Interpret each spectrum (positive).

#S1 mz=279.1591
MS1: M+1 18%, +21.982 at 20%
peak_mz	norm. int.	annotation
51.9141	1
57.0703	12	C4H9+
59.0495	2
84.9602	1
85.1015	1
121.0288	3
149.0240	100	C8H5O3+
168.0270	1
184.0065	1
201.0470	2
219.0576	5
What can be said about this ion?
Likely Dibutyl phthalate, CCCCOC(=O)c1ccccc1C(=O)OCCCC or a close isomer (C16H22O4, [M+H]+). Class: Benzene and substituted derivatives. Elutes at 6.3 min. CE 35.
Ranked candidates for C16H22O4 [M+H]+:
- 0.82 Dibutyl phthalate, CCCCOC(=O)c1ccccc1C(=O)OCCCC
- 0.06 Diisobutyl phthalate, CC(C)COC(=O)c1ccccc1C(=O)OCC(C)C
- 0.12 other

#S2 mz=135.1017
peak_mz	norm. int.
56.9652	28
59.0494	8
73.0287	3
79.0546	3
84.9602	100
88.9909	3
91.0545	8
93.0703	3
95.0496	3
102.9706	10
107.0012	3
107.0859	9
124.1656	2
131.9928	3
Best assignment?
Ion formula probably C6H15O3+. Much of the strong signal is not assigned to this ion. The spectrum may be mixed. Elutes at 6.3 min. CE 35.

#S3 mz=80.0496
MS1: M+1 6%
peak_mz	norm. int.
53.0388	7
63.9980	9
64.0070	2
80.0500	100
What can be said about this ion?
The ion is C5H6N+. This scan alone may not settle the call. Elutes at 6.3 min. CE 35.

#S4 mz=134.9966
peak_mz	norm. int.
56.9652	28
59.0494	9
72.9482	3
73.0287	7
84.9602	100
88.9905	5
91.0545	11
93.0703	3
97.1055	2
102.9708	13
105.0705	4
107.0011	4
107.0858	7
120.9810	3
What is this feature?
Reads as calcium adduct ion (CaC2H7O4+). The spectrum may be mixed. Elutes at 6.3 min. CE 35.

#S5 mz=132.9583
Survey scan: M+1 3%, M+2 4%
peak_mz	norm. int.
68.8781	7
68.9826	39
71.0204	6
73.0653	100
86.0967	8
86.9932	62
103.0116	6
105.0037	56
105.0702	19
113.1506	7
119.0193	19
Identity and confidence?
No annotation. Elutes at 6.4 min. CE 35.

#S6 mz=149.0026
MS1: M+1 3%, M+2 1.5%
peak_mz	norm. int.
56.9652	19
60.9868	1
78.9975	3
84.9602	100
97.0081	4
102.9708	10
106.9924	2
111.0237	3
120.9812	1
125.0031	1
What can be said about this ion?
Reads as calcium adduct ion (CaC5H5N2O+). Elutes at 6.3 min. CE 35.

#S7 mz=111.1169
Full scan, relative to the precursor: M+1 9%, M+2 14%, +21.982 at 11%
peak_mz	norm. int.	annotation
55.0181	27
55.0545	38	C4H7+ (C4H8 lost)
69.0701	100	C5H9+ (C3H6 lost)
71.8997	26
91.8937	24
93.0701	27
What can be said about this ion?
The ion is C8H15+. This scan alone may not settle the call. Elutes at 6.3 min. CE 35.

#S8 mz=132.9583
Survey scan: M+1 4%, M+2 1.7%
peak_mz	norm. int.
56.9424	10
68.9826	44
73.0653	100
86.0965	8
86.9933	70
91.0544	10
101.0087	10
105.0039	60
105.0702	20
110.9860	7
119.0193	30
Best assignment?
No annotation. Elutes at 6.3 min. CE 35.

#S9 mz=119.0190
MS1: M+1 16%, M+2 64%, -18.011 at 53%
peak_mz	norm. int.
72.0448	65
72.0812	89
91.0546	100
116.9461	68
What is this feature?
Reads as magnesium adduct ion (MgC2H7O4+). This scan alone may not settle the call. Elutes at 6.3 min. CE 35.

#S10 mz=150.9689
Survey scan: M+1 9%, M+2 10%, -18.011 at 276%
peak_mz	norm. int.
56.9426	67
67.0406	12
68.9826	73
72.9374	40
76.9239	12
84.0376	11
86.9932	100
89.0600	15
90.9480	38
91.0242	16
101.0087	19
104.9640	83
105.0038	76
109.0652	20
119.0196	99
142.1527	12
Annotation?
Reads as iron adduct ion (FeC2H7O4+). Elutes at 6.3 min. CE 35.

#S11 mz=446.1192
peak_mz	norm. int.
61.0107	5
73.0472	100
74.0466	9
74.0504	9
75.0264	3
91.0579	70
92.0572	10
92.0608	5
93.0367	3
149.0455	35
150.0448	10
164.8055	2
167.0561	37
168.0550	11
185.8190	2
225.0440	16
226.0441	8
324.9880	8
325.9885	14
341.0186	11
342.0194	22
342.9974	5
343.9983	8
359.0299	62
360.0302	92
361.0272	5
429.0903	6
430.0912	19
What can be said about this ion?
Reads as siloxane background ion. Elutes at 6.3 min. CE 35.

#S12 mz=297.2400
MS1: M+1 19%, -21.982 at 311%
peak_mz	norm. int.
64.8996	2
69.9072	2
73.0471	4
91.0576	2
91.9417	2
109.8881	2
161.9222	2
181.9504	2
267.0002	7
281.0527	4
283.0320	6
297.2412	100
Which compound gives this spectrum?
The ion is C16H34NaO3+. This ion alone may not settle the call. Elutes at 6.3 min. CE 35.

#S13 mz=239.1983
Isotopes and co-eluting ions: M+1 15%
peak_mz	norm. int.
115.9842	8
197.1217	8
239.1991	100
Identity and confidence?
Ion formula probably C13H28NaO2+. This ion alone may not settle the call. Elutes at 6.3 min. CE 35.

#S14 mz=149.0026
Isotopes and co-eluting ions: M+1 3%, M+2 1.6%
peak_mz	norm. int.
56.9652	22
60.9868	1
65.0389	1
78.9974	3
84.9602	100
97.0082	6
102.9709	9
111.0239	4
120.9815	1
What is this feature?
Reads as calcium adduct ion (CaC5H5N2O+). Elutes at 6.4 min. CE 35.

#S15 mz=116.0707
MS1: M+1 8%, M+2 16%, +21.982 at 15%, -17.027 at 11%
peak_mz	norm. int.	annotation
69.0704	29
70.0654	70	C4H8N+ (CH2O2 lost)
88.0762	100	C4H10NO+ (CO lost)
113.0219	18
116.0709	33	C5H10NO2+ (precursor)
Which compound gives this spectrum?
C5H10NO2+; most likely C5H9NO2 as [M+H]+. No structure assigned. Elutes at 6.3 min. CE 35.
Ranked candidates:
- 0.05 N-Formylmorpholine, O=CN1CCOCC1 as [M+H]+
- 0.05 N-Lactoyl ethanolamine, CC(O)C(=O)NCCO as [M+H-H2O]+
- 0.90 other

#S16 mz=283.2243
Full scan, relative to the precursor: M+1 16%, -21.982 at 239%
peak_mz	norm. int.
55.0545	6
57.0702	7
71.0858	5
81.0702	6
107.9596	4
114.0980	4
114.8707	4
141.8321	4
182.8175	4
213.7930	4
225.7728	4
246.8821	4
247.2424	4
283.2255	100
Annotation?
The ion is C15H32NaO3+. This ion alone may not settle the call. Elutes at 6.3 min. CE 35.

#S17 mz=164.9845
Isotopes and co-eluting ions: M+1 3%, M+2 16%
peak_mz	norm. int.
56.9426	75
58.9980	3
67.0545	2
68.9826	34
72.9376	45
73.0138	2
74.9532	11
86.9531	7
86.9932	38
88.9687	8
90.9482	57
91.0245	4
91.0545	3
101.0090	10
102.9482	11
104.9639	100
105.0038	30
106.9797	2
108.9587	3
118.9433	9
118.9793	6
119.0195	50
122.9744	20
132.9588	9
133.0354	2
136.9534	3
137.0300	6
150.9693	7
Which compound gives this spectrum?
Reads as inorganic or metal-containing ion. Elutes at 6.3 min. CE 35.

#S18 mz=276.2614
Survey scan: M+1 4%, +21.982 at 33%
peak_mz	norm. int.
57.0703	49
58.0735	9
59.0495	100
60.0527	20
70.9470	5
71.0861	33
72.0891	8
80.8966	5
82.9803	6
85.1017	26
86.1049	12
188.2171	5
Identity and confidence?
C16H35O3+; most likely C16H34O3 as [M+H]+. No structure assigned. The selected precursor is its M+1 isotope peak. Elutes at 6.3 min. CE 35.

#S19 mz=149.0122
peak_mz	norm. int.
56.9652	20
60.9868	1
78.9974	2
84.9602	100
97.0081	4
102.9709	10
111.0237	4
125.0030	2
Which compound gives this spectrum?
Reads as calcium adduct ion (CaC3H9O4+). The spectrum may be mixed. Elutes at 6.3 min. CE 35.

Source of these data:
Organism: Vibrio cholerae
Instrument: Thermo Fusion Orbitrap
Study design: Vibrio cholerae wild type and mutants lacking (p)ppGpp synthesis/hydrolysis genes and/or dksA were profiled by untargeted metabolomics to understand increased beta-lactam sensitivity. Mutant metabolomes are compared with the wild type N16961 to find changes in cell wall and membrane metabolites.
Sample metadata: strain: N16961 background; material: bacterial cells; method: rp pos
Title: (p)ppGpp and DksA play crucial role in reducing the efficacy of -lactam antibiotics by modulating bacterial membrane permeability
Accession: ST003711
